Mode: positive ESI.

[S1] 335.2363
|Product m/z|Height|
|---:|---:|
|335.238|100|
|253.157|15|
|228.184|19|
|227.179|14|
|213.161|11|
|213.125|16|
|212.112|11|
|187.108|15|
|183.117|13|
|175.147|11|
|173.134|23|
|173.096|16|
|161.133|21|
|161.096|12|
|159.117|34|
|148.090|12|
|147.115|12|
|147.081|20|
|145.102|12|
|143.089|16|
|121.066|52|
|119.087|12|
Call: Best ion formula, uncertain: C24H31O+. This ion alone may not settle the call. tR 338 s.

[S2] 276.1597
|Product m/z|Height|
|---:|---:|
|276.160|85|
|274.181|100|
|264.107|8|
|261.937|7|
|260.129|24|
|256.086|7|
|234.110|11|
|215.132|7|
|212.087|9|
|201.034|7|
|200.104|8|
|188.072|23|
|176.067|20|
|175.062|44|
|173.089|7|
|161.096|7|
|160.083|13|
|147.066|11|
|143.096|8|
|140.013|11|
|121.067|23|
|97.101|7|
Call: Best ion formula, uncertain: C16H22NO3+. tR 338 s.

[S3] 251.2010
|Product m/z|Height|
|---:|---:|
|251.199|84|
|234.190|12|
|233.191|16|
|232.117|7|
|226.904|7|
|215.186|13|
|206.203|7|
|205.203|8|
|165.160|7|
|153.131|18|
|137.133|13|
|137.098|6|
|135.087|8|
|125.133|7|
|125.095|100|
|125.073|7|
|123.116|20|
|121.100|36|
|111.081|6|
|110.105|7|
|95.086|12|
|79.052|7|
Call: Best ion formula, uncertain: C16H27O2+. tR 343 s.
Fragment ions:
- 95.086 C7H11+
- 111.081 C7H11O+
- 123.116 C9H15+
- 125.095 C8H13O+
- 125.133 C9H17+
- 233.191 C16H25O+ (H2O lost)
- 251.199 precursor

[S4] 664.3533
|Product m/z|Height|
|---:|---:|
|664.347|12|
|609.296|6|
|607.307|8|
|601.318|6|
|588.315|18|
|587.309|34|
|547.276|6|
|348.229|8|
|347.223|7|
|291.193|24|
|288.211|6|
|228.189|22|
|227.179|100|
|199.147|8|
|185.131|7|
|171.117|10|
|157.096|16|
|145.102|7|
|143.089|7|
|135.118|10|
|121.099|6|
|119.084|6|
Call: Best ion formula, uncertain: C31H54NO14+. This ion alone may not settle the call. tR 345 s.
Fragment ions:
- 135.118 C10H15+
- 145.102 C11H13+
- 171.117 C13H15+
- 199.147 C15H19+
- 227.179 C17H23+
- 588.315 C29H48O12+•
- 601.318 C30H49O12+ (CH5NO2 lost)
- 664.347 precursor

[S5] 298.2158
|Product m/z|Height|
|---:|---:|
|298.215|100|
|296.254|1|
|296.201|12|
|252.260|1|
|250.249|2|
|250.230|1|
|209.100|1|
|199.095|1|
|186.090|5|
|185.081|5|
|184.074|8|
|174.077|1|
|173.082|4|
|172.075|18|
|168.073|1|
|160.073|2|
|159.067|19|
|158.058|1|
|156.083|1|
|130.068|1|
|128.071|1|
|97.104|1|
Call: Formula candidates: C20H28NO+ (score 0.78, explains 40%). If right, neutral C20H27NO, [M+H]+. If C20H28NO+: peaks explained: 186.090 C12H12NO+, 172.075 C11H10NO+. tR 336 s.

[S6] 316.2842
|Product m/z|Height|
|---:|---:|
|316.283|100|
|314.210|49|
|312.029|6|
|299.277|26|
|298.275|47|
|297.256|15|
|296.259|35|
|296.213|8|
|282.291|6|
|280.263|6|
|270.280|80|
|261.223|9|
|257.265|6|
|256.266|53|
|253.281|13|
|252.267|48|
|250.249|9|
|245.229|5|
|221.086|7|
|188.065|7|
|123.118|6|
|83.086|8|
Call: Ion formula C18H38NO3+; adduct and structure open. tR 335 s.

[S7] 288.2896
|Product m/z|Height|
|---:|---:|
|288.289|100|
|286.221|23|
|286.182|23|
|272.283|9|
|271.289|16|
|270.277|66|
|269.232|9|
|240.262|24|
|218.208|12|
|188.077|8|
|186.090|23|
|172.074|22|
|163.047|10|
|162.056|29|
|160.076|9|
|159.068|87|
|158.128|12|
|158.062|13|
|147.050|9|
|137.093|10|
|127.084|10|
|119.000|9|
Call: Best ion formula, uncertain: C17H38NO2+. tR 329 s.

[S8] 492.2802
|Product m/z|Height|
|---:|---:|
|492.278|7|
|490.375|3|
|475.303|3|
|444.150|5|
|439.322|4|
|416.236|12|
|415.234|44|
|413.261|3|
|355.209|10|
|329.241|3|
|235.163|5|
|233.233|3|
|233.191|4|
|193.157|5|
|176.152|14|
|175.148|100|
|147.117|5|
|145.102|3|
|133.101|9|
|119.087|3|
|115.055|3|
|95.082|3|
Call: Ion C23H42NO10+, likely [M+NH4]+ of C23H38O10; structure open. A better scan would help confirm this. tR 325 s.
Fragment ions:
- 133.101 C10H13+
- 147.117 C11H15+
- 175.148 C13H19+
- 415.234 C21H35O8+ (C2H7NO2 lost)
- 492.278 precursor

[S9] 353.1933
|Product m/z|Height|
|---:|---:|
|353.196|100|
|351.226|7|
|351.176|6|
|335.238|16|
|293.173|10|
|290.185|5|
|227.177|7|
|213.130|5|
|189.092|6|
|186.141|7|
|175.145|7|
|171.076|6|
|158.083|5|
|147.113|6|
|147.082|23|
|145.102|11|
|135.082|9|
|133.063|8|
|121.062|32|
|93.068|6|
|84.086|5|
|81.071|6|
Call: Small ions: 147.113 C6H15N2O2+, 145.102 C11H13+. tR 335 s.

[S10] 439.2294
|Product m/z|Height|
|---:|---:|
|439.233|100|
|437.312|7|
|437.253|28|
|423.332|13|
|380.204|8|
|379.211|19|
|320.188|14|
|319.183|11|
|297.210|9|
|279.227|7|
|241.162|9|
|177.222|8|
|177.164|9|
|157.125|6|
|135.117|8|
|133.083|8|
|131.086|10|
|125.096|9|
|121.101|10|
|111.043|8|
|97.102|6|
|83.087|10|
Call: Small ions: 135.117 C10H15+, 131.086 C10H11+, 125.096 C8H13O+, 121.101 C9H13+, 97.102 C7H13+. tR 340 s.

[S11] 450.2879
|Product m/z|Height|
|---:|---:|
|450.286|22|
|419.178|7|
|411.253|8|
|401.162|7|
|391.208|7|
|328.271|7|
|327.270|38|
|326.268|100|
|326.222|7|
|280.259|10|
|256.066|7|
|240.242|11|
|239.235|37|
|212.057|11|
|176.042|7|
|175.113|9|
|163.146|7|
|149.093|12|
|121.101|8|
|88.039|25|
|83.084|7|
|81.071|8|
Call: Best ion formula, uncertain: C22H44NO6S+. tR 348 s.
Fragment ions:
- 83.084 C6H11+
- 88.039 C3H6NO2+
- 121.101 C9H13+
- 326.268 C19H36NO3+
- 450.286 precursor

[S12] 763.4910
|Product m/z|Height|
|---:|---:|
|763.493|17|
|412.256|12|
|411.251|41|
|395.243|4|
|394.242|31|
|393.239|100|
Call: Best ion formula, uncertain: C48H68NaO6+. tR 337 s.
Fragment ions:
- 393.239 C24H34NaO3+
- 763.493 precursor

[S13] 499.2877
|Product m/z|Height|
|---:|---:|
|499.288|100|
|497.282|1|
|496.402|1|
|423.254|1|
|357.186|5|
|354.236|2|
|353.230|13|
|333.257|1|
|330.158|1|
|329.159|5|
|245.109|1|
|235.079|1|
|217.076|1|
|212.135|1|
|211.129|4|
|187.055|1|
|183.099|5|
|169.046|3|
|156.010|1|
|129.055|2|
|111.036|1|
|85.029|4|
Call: [M+Na]+ of C24H44O9; a weak lead is CCCCCCCC(CC(=O)O)OC(=O)CC(CCCCC)OC1OC(C)C(O)C(O)C1O or something close to it. tR 341 s.
Fragment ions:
- 85.029 C4H5O2+
- 129.055 C6H9O3+
- 169.046 C6H10NaO4+
- 183.099 C8H16NaO3+
- 235.079 C7H16NaO7+
- 329.159 C16H25O7+
- 353.230 C18H34NaO5+
Structure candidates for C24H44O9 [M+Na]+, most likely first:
- CCCCCCCC(CC(=O)O)OC(=O)CC(CCCCC)OC1OC(C)C(O)C(O)C1O (0.14)
- CCCCCCCC(CC(=O)OC(CCCCC)CC(=O)O)OC1OC(C)C(O)C(O)C1O (in silico) (0.05)
- other (0.81)

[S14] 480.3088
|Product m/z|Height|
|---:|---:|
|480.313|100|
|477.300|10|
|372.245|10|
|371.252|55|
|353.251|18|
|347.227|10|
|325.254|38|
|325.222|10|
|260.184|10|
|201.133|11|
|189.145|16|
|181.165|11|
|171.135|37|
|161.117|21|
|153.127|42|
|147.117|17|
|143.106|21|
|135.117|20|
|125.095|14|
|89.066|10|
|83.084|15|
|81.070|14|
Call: Small ions: 161.117 C8H17O3+, 153.127 C10H17O+, 147.117 C11H15+, 143.106 C8H15O2+, 135.117 C10H15+, 81.070 C6H9+. tR 348 s.

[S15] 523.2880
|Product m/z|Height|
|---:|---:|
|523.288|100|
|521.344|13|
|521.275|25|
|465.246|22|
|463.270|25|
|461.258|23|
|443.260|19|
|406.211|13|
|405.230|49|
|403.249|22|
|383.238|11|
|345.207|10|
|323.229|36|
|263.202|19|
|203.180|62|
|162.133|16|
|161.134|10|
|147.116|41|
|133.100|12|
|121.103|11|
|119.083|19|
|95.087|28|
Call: Best ion formula, uncertain: C26H44NaO9+. A better scan would help confirm this. tR 348 s.

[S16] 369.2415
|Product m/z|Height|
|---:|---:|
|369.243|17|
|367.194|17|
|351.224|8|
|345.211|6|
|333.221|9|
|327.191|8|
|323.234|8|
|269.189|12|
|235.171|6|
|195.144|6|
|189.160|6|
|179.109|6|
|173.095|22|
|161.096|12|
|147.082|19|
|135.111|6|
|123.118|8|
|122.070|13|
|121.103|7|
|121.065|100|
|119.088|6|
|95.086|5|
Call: Ion C24H33O3+, likely [M+H]+ of C24H32O3; structure open. tR 328 s.
Fragment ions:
- 95.086 C7H11+
- 121.065 C8H9O+
- 161.096 C11H13O+
- 173.095 C12H13O+
- 269.189 C19H25O+
- 333.221 C24H29O+ (2 H2O lost)
- 369.243 precursor

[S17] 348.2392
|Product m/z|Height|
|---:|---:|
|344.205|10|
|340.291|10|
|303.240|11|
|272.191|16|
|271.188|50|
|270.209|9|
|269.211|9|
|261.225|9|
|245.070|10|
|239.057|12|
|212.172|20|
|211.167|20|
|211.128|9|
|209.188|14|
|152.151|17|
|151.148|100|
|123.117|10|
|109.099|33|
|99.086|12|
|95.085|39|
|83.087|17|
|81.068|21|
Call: Best ion formula, uncertain: C17H34NO6+. A better scan would help confirm this. tR 346 s.

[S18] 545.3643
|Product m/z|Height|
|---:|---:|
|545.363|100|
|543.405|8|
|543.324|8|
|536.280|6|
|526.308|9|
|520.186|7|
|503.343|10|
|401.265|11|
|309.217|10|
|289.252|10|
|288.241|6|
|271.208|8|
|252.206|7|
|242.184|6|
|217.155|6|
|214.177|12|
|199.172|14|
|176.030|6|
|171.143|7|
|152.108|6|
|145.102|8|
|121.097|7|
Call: Best ion formula, uncertain: C27H54NaO9+. This ion alone may not settle the call. tR 339 s.

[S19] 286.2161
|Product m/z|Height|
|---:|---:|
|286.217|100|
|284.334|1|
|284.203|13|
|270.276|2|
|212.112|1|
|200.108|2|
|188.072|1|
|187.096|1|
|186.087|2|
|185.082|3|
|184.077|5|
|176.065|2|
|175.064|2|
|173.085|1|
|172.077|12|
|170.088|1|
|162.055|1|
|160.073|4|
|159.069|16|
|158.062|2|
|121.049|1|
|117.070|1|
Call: Small ions: 117.070 C9H9+. tR 331 s.

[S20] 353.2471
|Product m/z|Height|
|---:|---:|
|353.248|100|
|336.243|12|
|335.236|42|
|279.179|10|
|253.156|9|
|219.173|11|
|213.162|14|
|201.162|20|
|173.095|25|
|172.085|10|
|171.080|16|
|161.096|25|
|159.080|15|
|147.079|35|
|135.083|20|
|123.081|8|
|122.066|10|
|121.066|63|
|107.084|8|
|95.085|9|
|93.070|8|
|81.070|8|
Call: Best ion formula, uncertain: C24H33O2+. A better scan would help confirm this. tR 336 s.

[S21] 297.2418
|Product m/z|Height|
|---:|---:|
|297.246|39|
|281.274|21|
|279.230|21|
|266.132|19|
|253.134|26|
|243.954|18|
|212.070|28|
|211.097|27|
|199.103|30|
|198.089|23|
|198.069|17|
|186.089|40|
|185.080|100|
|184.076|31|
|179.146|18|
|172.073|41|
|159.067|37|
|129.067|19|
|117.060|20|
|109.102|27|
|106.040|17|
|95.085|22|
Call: Small ions: 109.102 C8H13+, 95.085 C7H11+. tR 327 s.

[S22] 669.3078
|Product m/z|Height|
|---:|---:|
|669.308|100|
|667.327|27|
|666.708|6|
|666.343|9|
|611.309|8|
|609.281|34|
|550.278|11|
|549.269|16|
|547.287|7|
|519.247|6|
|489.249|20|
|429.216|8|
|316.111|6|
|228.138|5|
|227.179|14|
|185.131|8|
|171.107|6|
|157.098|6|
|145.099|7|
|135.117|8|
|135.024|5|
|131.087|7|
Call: Best ion formula, uncertain: C31H50NaO14+. A better scan would help confirm this. tR 347 s.

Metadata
Source: Homo sapiens
MS platform: maXis
Study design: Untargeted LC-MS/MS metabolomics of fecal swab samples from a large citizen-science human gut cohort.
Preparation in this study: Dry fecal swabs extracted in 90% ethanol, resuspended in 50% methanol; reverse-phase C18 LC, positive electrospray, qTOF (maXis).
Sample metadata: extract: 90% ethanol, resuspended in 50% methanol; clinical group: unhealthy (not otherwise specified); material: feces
Data set: AmericanGut3K dataset
Repository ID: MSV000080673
